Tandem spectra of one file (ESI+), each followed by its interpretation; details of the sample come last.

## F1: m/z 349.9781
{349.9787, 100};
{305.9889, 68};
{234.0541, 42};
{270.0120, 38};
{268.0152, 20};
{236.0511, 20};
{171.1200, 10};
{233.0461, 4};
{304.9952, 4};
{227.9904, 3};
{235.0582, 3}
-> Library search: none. No formula scored well. Precursor loses CO2 to 305.9889. Observed at 3.4 min.

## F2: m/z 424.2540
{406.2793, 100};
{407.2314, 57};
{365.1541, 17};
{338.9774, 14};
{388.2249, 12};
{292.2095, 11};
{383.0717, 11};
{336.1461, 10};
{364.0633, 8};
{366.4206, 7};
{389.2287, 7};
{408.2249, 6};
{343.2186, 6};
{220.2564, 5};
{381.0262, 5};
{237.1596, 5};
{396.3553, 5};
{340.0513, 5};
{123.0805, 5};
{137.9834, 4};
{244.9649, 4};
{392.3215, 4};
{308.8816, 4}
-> Ion formula probably C20H42NO4S2+. This ion alone may not settle the call. Some main peaks are unassigned, so the spectrum may be mixed. Observed at 11.4 min.

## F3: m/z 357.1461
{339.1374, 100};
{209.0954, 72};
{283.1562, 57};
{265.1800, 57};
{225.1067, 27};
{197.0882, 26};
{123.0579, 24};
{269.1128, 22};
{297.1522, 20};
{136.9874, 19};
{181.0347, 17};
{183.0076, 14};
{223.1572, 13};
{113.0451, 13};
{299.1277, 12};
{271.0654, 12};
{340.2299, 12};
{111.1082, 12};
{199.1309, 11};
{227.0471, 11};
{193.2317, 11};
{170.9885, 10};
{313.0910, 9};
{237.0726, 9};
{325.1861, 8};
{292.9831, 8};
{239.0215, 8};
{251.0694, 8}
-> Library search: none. No formula scored well. Precursor loses H2O to 339.1374. Observed at 33.1 min.

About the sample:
Source: Homo sapiens
Acquired on: LTQ Velos ETD
Material: blood plasma
Clinical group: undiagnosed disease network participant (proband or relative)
Method: LC-MS/MS lipidomics, positive mode
Title: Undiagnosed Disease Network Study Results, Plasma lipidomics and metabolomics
